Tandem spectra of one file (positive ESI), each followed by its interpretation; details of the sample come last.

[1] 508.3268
strong (>30%): 508.3274 [C28H46NO7+ precursor] 104.1075 [C5H14NO+]
medium (5-30%): 178.1076 [C7H16NO4+] 132.1021 [C6H14NO2+]
weak (<5%): 86.0971 [C5H12N+]
Assignment: Likely CCC=CCC=CCC=CCC=CCC=CCC(=O)OCC(O)COC(OCC[N+](C)(C)C)C(=O)[O-] or a close isomer (C28H45NO7, [M+H]+). (p = 0.71). Eluted at 9.4 min.
Candidates for C28H45NO7 [M+H]+, with the chance of each: CCC=CCC=CCC=CCC=CCC=CCC(=O)OCC(O)COC(OCC[N+](C)(C)C)C(=O)[O-] 0.71 | other 0.29

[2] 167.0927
strong (>30%): 125.0824 [C5H9N4+ loss of C2H2O]
medium (5-30%): 167.0927 [C7H11N4O+ precursor] 150.1026 126.1027 124.0871 [C6H10N3+ loss of HNCO] 111.0920 [C6H11N2+ loss of CN2O] 109.0764 [C6H9N2+ loss of CH2N2O]
weak (<5%): 138.1026 112.0872 [C5H10N3+ loss of C2HNO] 110.0841 98.0717 97.0765 85.0766 [C4H9N2+ loss of C3H2N2O] 84.0814 83.0609 [C4H7N2+ loss of C3H4N2O] 82.0657
Assignment: C7H11N4O+; most likely C7H10N4O as [M+H]+. No structure assigned. Class: Organonitrogen compounds. (p = 0.90). Eluted at 11.1 min.
Candidates for C7H10N4O [M+H]+, with the chance of each: CC(=O)Nc1nc(C)nc(C)n1 (in silico) 0.09 | CC(=O)Nc1nnc(C)c(C)n1 (in silico) 0.05 | N-(4-amino-2-methylpyrimidin-5-yl)acetamide, CC(=O)Nc1cnc(C)nc1N 0.04 | other 0.82

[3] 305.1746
strong (>30%): 305.1753 [C18H25O4+ precursor] 287.1647 [C18H23O3+ loss of H2O] 263.1641 [C16H23O3+ loss of C2H2O]
medium (5-30%): 287.1288 269.1541 [C18H21O2+ loss of 2 H2O] 259.1688 247.1331 [C15H19O3+ loss of C3H6O] 245.1532 229.1229 [C15H17O2+ loss of C3H8O2] 201.1275 [C14H17O+] 173.0963 [C12H13O+] 171.1165 [C13H15+] 159.1172 [C12H15+] 157.1011 [C12H13+] 145.1014 [C11H13+] 119.0862 [C9H11+] 109.0652 [C7H9O+] 107.0860 [C8H11+]
Assignment: Composition C18H25O4+; not identified further. This scan alone may not settle the call. (p = 0.97). Eluted at 7.4 min.

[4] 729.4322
strong (>30%): 729.4338 [C40H61N2O10+ precursor] 276.1958 [C17H26NO2+] 258.1855 [C17H24NO+] 150.1279 [C10H16N+] 135.0805 [C9H11O+] 124.1123 [C8H14N+]
medium (5-30%): 711.4227 [C40H59N2O9+ loss of H2O] 543.7432 509.2597 497.3362 [C27H47NO7+•] 332.9171 230.1906 [C16H24N+] 108.0816 [C7H10N+] 107.0859 [C8H11+] 95.0495 [C6H7O+]
weak (<5%): 147.1009 92.9941
Assignment: Ion formula probably C40H61N2O10+. (p = 0.56). Eluted at 6.4 min.

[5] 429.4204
strong (>30%): 429.4205 [C29H53N2+ precursor] 276.2685 [C19H34N+] 208.2061 [C14H26N+] 81.0705 [C6H9+]
medium (5-30%): 205.1945 154.1590 [C10H20N+] 149.1325 [C11H17+] 140.1433 [C9H18N+] 138.1279 [C9H16N+] 137.1326 [C10H17+] 135.1170 [C10H15+] 123.1170 [C9H15+] 121.1014 [C9H13+] 109.1015 [C8H13+] 107.0859 [C8H11+] 95.0860 [C7H11+] 93.0702 [C7H9+] 79.0548 [C6H7+]
Assignment: [M+H]+ of C29H52N2; a weak lead is CC(C)=CCNCCCCN(CC=C(C)C)CC1C(C)=CCC2C(C)(C)CCCC12C or something close to it. (p = 0.51). Eluted at 8.7 min.
Candidates for C29H52N2 [M+H]+, with the chance of each: CC(C)=CCNCCCCN(CC=C(C)C)CC1C(C)=CCC2C(C)(C)CCCC12C 0.19 | CC(C)=CCCC(C)=CCCC(C)=CCNCCCCNCC=C(C)CCC=C(C)C (in silico) 0.10 | other 0.71

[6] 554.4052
strong (>30%): 554.4053 [C31H56NO7+ precursor]
medium (5-30%): 536.3914 518.3853 [C31H52NO5+ loss of 2 H2O] 462.3583 [C28H48NO4+ loss of C3H8O3] 444.3471 [C28H46NO3+] 312.2170 [C17H30NO4+] 238.1810 [C14H24NO2+] 156.1023 [C8H14NO2+] 95.0858 [C7H11+]
weak (<5%): 500.3733 294.2071 [C17H28NO3+] 284.2217 147.1172 [C11H15+] 121.1017 [C9H13+] 119.0858 [C9H11+] 107.0861 [C8H11+] 93.0703 [C7H9+] 81.0706 [C6H9+]
Assignment: C31H56NO7+; most likely C31H55NO7 as [M+H]+. No structure assigned. (p = 0.86). Eluted at 8.2 min.

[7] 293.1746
strong (>30%): 237.1122 [C13H17O4+ loss of C4H8] 209.1173 [C12H17O3+ loss of C5H8O]
medium (5-30%): 265.1799 [C16H25O3+ loss of CO] 219.1017 [C13H15O3+ loss of C4H10O] 191.1068 [C12H15O2+] 181.0496 [C9H9O4+] 153.0548 [C8H9O3+] 111.0445 [C6H7O2+]
weak (<5%): 293.1750 [C17H25O4+ precursor] 195.1017 [C11H15O3+ loss of C6H10O] 181.1224 [C11H17O2+] 163.1117 163.0392 125.0601
Assignment: C17H25O4+; most likely C17H24O4 as [M+H]+. No structure assigned. (p = 0.84). Eluted at 9.9 min.

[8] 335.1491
strong (>30%): 335.1484 [C18H23O6+ precursor] 317.1756 317.1392 [C18H21O5+ loss of H2O] 289.1440 [C17H21O4+ loss of CH2O2] 271.1349 [C17H19O3+ loss of CH2O2 + H2O]
medium (5-30%): 299.1651 299.1279 [C18H19O4+ loss of 2 H2O] 275.1289 [C16H19O4+ loss of C2H4O2] 271.1704 243.1381 [C16H19O2+ loss of C2H4O4] 229.1213 225.1277 [C16H17O+] 215.1067 [C14H15O2+] 159.1174 [C12H15+] 157.1015 [C12H13+] 145.1013 [C11H13+] 143.0861 [C11H11+] 105.0704 [C8H9+]
Assignment: C18H23O6+; most likely C18H22O6 as [M+H]+. No structure assigned. (p = 0.74). Eluted at 6.4 min.

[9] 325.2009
strong (>30%): 237.1120 [C13H17O4+ loss of C5H12O] 209.1172 [C12H17O3+]
medium (5-30%): 293.1757 [C17H25O4+ loss of CH4O] 283.1333 269.1380 219.1020 191.1066 [C12H15O2+] 181.0498 [C9H9O4+] 153.0548 [C8H9O3+] 111.0446 [C6H7O2+]
weak (<5%): 265.1232 187.1125 157.1016 145.1019 133.1015 109.1020 95.0861 81.0706 [C6H9+]
Assignment: C18H29O5+; most likely C18H28O5 as [M+H]+. No structure assigned. (p = 0.82). Eluted at 10.2 min.

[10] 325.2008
strong (>30%): 267.1146 237.1120 [C13H17O4+ loss of C5H12O] 209.1172 [C12H17O3+] 187.1483 [C14H19+] 173.0962 [C12H13O+]
medium (5-30%): 293.1756 [C17H25O4+ loss of CH4O] 231.1382 [C15H19O2+ loss of C3H10O3] 225.1039 219.1014 213.1280 [C15H17O+] 191.1069 [C12H15O2+] 189.1276 [C13H17O+] 185.1325 181.0500 [C9H9O4+] 171.1169 [C13H15+] 153.0552 [C8H9O3+] 145.1013 [C11H13+] 85.0290 [C4H5O2+]
Assignment: C18H29O5+; most likely C18H28O5 as [M+H]+. No structure assigned. (p = 0.86). Eluted at 9.9 min.

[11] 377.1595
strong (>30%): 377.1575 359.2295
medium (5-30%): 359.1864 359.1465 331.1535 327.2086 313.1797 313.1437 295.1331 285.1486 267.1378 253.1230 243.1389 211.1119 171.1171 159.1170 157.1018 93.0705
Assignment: Neutral losses: CH2O2 + H2O to 313.1437. Small ions: 171.1171 C13H15+, 159.1170 C12H15+, 157.1018 C12H13+, 93.0705 C7H9+. Eluted at 6.4 min.

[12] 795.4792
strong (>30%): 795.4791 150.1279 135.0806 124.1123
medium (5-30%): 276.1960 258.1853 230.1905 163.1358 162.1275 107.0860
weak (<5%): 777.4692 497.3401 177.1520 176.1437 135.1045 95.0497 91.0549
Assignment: Small ions: 150.1279 C10H16N+, 135.0806 C9H11O+, 124.1123 C8H14N+, 107.0860 C8H11+. Eluted at 8.0 min.

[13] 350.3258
strong (>30%): 151.0966 [C6H15O4+] 89.0603
medium (5-30%): 333.2999 [C19H41O4+ loss of NH3] 133.0862 107.0706 [C4H11O3+] 85.1018 [C6H13+]
weak (<5%): 262.1882 117.0550
Assignment: [M+NH4]+ of C19H40O4; a weak lead is 2-[2-(2-tridecoxyethoxy)ethoxy]ethanol, CCCCCCCCCCCCCOCCOCCOCCO or something close to it. Class: Organooxygen compounds. (p = 0.57). Eluted at 11.0 min.
Candidates for C19H40O4 [M+NH4]+, with the chance of each: 2-[2-(2-tridecoxyethoxy)ethoxy]ethanol, CCCCCCCCCCCCCOCCOCCOCCO 0.57 | other 0.43

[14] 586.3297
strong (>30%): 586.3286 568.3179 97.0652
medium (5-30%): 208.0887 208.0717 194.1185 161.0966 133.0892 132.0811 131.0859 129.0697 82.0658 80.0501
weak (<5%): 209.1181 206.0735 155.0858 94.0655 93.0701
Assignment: Formula candidates: C35H44N3O5+, score 0.10. Small ions: 155.0858 C12H11+, 132.0811 C9H10N+, 131.0859 C10H11+, 129.0697 C10H9+, 97.0652 C6H9O+, 94.0655 C6H8N+, 93.0701 C7H9+, 82.0658 C5H8N+, 80.0501 C5H6N+. Eluted at 10.5 min.

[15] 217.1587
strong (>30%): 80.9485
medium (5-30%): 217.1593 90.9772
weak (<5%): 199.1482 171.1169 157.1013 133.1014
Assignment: Composition C15H21O+; not identified further. Much of the strong signal is not assigned to this ion. Eluted at 10.6 min.

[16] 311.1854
strong (>30%): 237.1122 [C13H17O4+ loss of C4H10O] 209.1173 [C12H17O3+]
medium (5-30%): 293.1758 [C17H25O4+ loss of H2O] 255.1225 191.1065 [C12H15O2+] 153.0546 [C8H9O3+] 111.0443 [C6H7O2+]
weak (<5%): 181.1226 181.0491
Assignment: C17H27O5+; most likely C17H26O5 as [M+H]+. No structure assigned. (p = 0.82). Eluted at 9.3 min.

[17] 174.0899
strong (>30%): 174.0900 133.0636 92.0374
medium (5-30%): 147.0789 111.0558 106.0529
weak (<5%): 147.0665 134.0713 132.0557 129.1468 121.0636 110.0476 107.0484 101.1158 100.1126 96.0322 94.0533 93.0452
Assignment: Neutral losses: HCN to 147.0789. Small ions: 134.0713 C7H8N3+, 132.0557 C7H6N3+. Eluted at 10.9 min.

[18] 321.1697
strong (>30%): 321.1702 [C18H25O5+ precursor] 303.1599 [C18H23O4+ loss of H2O] 275.1651 [C17H23O3+ loss of CH2O2] 257.1526 243.1372
medium (5-30%): 303.1232 285.1490 [C18H21O3+ loss of 2 H2O] 275.1290 [C16H19O4+ loss of C2H6O] 261.1484 229.1224 [C15H17O2+ loss of C3H8O3] 215.1073 [C14H15O2+] 201.1276 [C14H17O+] 187.1110 173.0964 [C12H13O+] 145.1015 [C11H13+] 131.0859 [C10H11+] 107.0861 [C8H11+] 93.0705 [C7H9+]
Assignment: C18H25O5+; most likely C18H24O5 as [M+H]+. No structure assigned. (p = 0.89). Eluted at 6.6 min.

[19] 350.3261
strong (>30%): 151.0966 [C6H15O4+] 89.0603 85.1018 [C6H13+]
medium (5-30%): 333.3002 [C19H41O4+ loss of NH3] 304.2617 133.0860 107.0708 [C4H11O3+] 87.0447 [C4H7O2+]
weak (<5%): 287.1276 150.0919 99.1172
Assignment: [M+NH4]+ of C19H40O4; a weak lead is 2-[2-(2-tridecoxyethoxy)ethoxy]ethanol, CCCCCCCCCCCCCOCCOCCOCCO or something close to it. (p = 0.57). Eluted at 10.8 min.
Candidates for C19H40O4 [M+NH4]+, with the chance of each: 2-[2-(2-tridecoxyethoxy)ethoxy]ethanol, CCCCCCCCCCCCCOCCOCCOCCO 0.57 | other 0.43

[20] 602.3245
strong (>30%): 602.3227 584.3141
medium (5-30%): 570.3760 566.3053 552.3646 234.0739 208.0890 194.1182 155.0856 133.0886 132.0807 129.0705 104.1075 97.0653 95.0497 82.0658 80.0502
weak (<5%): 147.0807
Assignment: Formula candidates: C33H49NO7P+, score 0.78. Under C33H49NO7P+: fragments: 584.3141 C33H47NO6P+, 566.3053 C33H45NO5P+, 234.0739 C5H17NO7P+, 194.1182 C11H16NO2+, 155.0856 C12H11+, 147.0807 C10H11O+, 132.0807 C9H10N+, 129.0705 C10H9+, 104.1075 C5H14NO+, 97.0653 C6H9O+, 95.0497 C6H7O+, 82.0658 C5H8N+, 80.0502 C5H6N+. Neutral losses: 2 H2O to 566.3053. Eluted at 10.1 min.

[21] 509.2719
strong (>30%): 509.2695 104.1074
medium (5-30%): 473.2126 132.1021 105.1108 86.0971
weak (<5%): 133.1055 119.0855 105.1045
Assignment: Ion formula probably C25H42NaO9+. This ion alone may not settle the call. Much of the strong signal is not assigned to this ion. Eluted at 9.5 min.

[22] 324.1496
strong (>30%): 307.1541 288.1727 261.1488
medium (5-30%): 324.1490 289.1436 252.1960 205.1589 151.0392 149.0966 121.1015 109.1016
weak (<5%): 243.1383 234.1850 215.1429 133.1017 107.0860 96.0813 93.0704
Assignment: Small ions: 149.0966 C10H13O+, 121.1015 C9H13+, 109.1016 C8H13+. Eluted at 6.9 min.

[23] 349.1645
strong (>30%): 349.1646 [C19H25O6+ precursor] 331.1545 [C19H23O5+ loss of H2O] 303.1596 [C18H23O4+ loss of CH2O2] 299.1030 285.1490 [C18H21O3+ loss of CH2O2 + H2O] 227.1197
medium (5-30%): 331.1916 313.1436 [C19H21O4+ loss of 2 H2O] 271.1342 [C17H19O3+ loss of C2H6O3] 257.1541 [C17H21O2+ loss of C2H4O4] 257.1179 [C16H17O3+ loss of C3H8O3] 243.1379 [C16H19O2+] 239.1432 [C17H19O+] 229.1226 [C15H17O2+] 171.1172 [C13H15+] 157.1016 [C12H13+] 119.0860 [C9H11+] 107.0862 [C8H11+]
Assignment: Composition C19H25O6+; not identified further. (p = 0.99). Eluted at 6.5 min.

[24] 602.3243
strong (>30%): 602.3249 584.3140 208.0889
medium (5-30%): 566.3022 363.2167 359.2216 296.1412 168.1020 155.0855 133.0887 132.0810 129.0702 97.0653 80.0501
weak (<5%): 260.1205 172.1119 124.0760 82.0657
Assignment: Formula candidates: C35H44N3O6+, score 0.08. Small ions: 155.0855 C12H11+, 132.0810 C9H10N+, 129.0702 C10H9+, 97.0653 C6H9O+, 80.0501 C5H6N+. Eluted at 9.9 min.

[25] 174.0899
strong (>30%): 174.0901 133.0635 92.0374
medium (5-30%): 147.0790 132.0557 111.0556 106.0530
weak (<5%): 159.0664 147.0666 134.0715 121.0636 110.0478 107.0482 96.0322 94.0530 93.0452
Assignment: Neutral losses: HCN to 147.0790. Small ions: 134.0715 C7H8N3+, 132.0557 C7H6N3+. Eluted at 11.1 min.

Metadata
Source given for the study: environmental samples
Acquired on: Q Exactive
Preparation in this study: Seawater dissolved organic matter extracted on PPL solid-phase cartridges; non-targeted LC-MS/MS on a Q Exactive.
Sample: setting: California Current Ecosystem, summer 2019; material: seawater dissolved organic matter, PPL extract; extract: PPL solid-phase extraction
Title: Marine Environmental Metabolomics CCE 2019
